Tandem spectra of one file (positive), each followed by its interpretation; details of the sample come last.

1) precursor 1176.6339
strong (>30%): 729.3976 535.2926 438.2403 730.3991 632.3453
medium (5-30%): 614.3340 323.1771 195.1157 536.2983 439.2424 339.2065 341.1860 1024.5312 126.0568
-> By mass alone: 126.0568 C6H8NO2+. Retention time: 4.4 min.

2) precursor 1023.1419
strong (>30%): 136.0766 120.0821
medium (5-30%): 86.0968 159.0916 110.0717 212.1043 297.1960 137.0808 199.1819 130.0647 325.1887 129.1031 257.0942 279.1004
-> By mass alone: 120.0821 C8H10N+, 86.0968 C5H12N+. Retention time: 5.0 min.

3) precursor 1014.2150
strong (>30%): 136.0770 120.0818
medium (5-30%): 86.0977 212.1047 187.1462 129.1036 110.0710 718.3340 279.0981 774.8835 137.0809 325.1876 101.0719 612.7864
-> By mass alone: 136.0770 C8H10NO+, 129.1036 C6H13N2O+, 120.0818 C8H10N+, 101.0719 C4H9N2O+, 86.0977 C5H12N+. Retention time: 4.8 min.

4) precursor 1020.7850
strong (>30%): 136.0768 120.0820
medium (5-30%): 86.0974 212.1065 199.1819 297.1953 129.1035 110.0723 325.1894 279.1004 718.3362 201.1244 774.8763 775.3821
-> By mass alone: 129.1035 C6H13N2O+, 120.0820 C8H10N+, 86.0974 C5H12N+. Retention time: 4.8 min.

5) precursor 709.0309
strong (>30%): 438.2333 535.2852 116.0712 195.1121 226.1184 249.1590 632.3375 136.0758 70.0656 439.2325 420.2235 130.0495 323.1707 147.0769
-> By mass alone: 116.0712 C5H10NO2+, 70.0656 C4H8N+. Retention time: 4.1 min.

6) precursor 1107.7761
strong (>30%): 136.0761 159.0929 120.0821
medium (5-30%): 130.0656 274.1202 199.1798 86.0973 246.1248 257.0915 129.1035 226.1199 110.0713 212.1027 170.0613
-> By mass alone: 130.0656 C9H8N+, 129.1035 C6H13N2O+, 120.0821 C8H10N+, 86.0973 C5H12N+. Retention time: 5.2 min.

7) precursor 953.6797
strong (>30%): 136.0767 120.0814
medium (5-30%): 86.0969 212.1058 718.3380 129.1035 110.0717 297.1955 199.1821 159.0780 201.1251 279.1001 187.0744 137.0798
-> By mass alone: 129.1035 C6H13N2O+, 120.0814 C8H10N+, 86.0969 C5H12N+. Retention time: 4.8 min.

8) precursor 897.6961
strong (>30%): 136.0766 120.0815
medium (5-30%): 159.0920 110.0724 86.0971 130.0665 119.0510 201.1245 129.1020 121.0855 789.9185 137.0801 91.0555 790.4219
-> By mass alone: 159.0920 C10H11N2+, 130.0665 C9H8N+, 120.0815 C8H10N+, 91.0555 C7H7+, 86.0971 C5H12N+. Retention time: 5.0 min.

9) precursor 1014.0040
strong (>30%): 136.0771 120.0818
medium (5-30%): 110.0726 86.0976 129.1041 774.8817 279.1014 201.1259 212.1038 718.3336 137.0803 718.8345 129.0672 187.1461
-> By mass alone: 136.0771 C8H10NO+, 129.1041 C6H13N2O+, 120.0818 C8H10N+, 86.0976 C5H12N+. Retention time: 4.7 min.

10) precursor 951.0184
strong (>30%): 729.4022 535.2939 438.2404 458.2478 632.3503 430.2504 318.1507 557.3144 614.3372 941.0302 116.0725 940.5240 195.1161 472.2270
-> Not annotated. Retention time: 4.2 min.

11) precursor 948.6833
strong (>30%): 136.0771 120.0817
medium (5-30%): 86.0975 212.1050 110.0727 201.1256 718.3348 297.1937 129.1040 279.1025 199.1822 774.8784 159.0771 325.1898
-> By mass alone: 136.0771 C8H10NO+, 129.1040 C6H13N2O+, 120.0817 C8H10N+, 86.0975 C5H12N+. Retention time: 4.7 min.

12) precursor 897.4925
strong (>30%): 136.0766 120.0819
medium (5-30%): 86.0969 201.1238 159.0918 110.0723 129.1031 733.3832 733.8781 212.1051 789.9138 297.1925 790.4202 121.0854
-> By mass alone: 120.0819 C8H10N+, 86.0969 C5H12N+. Retention time: 4.8 min.

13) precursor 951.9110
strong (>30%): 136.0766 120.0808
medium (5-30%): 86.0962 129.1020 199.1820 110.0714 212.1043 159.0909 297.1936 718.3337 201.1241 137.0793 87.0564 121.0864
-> By mass alone: 87.0564 C3H7N2O+, 86.0962 C5H12N+. Retention time: 5.3 min.

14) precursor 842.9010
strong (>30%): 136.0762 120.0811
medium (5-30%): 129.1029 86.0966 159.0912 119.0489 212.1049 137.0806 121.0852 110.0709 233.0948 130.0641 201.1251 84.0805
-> By mass alone: 120.0811 C8H10N+, 86.0966 C5H12N+, 84.0805 C5H10N+. Retention time: 5.1 min.

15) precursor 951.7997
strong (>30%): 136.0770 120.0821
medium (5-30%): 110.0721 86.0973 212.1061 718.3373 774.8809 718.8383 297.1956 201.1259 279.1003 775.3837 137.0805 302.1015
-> By mass alone: 136.0770 C8H10NO+, 120.0821 C8H10N+, 86.0973 C5H12N+. Retention time: 4.6 min.

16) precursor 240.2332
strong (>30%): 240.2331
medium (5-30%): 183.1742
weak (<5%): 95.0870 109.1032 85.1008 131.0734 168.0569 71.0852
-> Best ion formula, uncertain: C15H30NO+. Retention time: 5.2 min.
Peak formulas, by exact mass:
  240.2331 precursor
  183.1742 C12H23O+ (C3H7N lost)
  95.0870 C7H11+
  85.1008 C6H13+
  71.0852 C5H11+

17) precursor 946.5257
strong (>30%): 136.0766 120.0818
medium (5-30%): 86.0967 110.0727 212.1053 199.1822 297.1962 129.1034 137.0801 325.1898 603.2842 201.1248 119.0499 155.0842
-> By mass alone: 120.0818 C8H10N+, 86.0967 C5H12N+. Retention time: 4.8 min.

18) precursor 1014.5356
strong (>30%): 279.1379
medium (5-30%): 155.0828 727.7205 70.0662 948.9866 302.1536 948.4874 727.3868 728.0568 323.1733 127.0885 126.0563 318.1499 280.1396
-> By mass alone: 126.0563 C6H8NO2+, 70.0662 C4H8N+. Retention time: 4.3 min.

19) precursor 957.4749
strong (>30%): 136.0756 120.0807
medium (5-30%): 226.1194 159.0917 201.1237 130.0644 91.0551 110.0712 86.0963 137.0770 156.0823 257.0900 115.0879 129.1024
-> By mass alone: 156.0823 C11H10N+, 115.0879 C5H11N2O+, 91.0551 C7H7+, 86.0963 C5H12N+. Retention time: 5.5 min.

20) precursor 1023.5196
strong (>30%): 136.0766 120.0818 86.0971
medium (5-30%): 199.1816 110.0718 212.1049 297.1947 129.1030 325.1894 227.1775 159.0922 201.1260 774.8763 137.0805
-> By mass alone: 120.0818 C8H10N+, 86.0971 C5H12N+. Retention time: 4.9 min.

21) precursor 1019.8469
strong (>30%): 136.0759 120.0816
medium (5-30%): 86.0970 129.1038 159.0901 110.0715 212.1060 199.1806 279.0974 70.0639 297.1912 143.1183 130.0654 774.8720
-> By mass alone: 130.0654 C9H8N+, 129.1038 C6H13N2O+, 120.0816 C8H10N+, 86.0970 C5H12N+. Retention time: 5.3 min.

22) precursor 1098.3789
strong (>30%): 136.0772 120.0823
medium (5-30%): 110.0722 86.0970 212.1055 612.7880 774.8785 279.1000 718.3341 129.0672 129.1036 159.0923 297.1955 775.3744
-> By mass alone: 136.0772 C8H10NO+, 129.1036 C6H13N2O+, 120.0823 C8H10N+, 86.0970 C5H12N+. Retention time: 4.7 min.

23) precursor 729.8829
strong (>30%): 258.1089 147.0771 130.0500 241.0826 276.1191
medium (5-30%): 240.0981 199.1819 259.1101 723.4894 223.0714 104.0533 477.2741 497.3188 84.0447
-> By mass alone: 84.0447 C4H6NO+. Retention time: 3.8 min.

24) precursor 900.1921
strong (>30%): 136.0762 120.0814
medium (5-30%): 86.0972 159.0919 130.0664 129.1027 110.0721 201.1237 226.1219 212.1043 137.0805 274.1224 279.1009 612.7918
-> By mass alone: 130.0664 C9H8N+, 120.0814 C8H10N+, 86.0972 C5H12N+. Retention time: 5.0 min.

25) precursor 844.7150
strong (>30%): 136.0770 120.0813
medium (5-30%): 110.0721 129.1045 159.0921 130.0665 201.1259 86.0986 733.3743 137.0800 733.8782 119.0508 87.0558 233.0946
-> By mass alone: 136.0770 C8H10NO+, 130.0665 C9H8N+, 120.0813 C8H10N+, 87.0558 C3H7N2O+. Retention time: 5.0 min.

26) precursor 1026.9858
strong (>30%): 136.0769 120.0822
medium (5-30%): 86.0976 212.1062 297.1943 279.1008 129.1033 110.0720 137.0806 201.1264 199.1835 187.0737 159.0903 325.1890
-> By mass alone: 120.0822 C8H10N+, 86.0976 C5H12N+. Retention time: 4.6 min.

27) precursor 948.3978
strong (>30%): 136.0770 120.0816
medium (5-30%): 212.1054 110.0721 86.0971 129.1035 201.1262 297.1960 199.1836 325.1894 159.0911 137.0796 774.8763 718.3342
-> By mass alone: 136.0770 C8H10NO+, 129.1035 C6H13N2O+, 120.0816 C8H10N+, 86.0971 C5H12N+. Retention time: 4.7 min.

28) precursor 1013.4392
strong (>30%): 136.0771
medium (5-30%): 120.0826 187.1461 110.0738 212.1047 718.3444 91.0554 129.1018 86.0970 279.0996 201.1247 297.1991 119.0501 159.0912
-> By mass alone: 136.0771 C8H10NO+, 91.0554 C7H7+, 86.0970 C5H12N+. Retention time: 4.8 min.

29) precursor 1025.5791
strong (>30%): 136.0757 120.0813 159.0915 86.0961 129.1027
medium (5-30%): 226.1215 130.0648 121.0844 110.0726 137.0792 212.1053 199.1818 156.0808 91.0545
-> By mass alone: 120.0813 C8H10N+, 91.0545 C7H7+, 86.0961 C5H12N+. Retention time: 5.5 min.

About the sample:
Source: Homo sapiens
MS platform: maXis
Sample: material: saliva; time: time point 5; method: Vials; extract: methanol
Dataset: SEED - Saliva Metabolomics
